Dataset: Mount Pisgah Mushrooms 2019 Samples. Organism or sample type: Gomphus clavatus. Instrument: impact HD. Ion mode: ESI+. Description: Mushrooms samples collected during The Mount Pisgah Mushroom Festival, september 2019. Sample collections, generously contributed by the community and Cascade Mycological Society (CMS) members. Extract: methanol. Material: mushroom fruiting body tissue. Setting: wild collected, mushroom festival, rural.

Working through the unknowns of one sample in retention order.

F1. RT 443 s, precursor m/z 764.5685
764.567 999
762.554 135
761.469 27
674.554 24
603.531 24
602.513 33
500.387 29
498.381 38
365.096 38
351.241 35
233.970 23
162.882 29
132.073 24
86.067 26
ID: Tentative composition C42H79NNaO9+. This ion alone may not settle the call.

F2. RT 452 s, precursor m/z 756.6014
739.595 93
738.587 118 (C43H80NO8+ (loss of H2O))
577.537 95
576.533 234 (C37H70NO3+)
560.533 113 (C41H68+•)
559.522 181 (C41H67+)
558.523 492 (C37H68NO2+)
396.339 130 (C28H44O+•)
300.277 185
294.267 122
277.258 192
276.255 999
262.239 163 (C14H32NO3+)
259.226 169 (C15H31O3+)
ID: Tentative composition C43H82NO9+. This scan alone may not settle the call. (p = 0.80)

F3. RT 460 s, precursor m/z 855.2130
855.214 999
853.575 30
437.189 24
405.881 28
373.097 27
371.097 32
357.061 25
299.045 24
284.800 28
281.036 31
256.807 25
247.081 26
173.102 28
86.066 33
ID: Tentative composition C42H40NaO18+. This scan alone may not settle the call.

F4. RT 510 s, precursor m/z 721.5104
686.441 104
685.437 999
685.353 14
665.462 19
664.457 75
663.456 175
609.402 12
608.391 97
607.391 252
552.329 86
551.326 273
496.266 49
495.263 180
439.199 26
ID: Tentative composition C44H70N2O4P+. This ion alone may not settle the call. Some main peaks are unassigned, so the spectrum may be mixed.

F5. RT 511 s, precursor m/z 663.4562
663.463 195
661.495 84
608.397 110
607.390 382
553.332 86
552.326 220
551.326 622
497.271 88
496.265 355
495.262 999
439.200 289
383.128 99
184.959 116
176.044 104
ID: Tentative composition C42H64O4P+. This ion alone may not settle the call.

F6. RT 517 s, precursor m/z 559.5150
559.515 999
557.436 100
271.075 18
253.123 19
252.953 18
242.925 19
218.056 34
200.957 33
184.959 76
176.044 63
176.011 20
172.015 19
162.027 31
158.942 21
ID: Reads as inorganic or metal-containing ion. This scan alone may not settle the call. (p = 0.78)

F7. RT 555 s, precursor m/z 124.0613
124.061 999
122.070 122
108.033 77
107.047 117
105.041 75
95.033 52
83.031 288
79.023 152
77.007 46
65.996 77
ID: Tentative composition C3H10NO4+. This scan alone may not settle the call.

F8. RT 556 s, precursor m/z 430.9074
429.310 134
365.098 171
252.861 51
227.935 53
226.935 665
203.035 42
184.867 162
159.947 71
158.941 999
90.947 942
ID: Reads as inorganic or metal-containing ion. (p = 0.80)

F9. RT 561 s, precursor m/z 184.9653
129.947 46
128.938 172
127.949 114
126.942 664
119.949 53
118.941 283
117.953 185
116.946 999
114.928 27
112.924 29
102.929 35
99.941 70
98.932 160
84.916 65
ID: Reads as inorganic or metal-containing ion. (p = 0.80)

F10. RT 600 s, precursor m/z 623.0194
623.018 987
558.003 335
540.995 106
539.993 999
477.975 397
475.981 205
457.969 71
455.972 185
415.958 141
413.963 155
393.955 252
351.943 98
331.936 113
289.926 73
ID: Reads as inorganic or metal-containing ion. This scan alone may not settle the call. (p = 0.67)
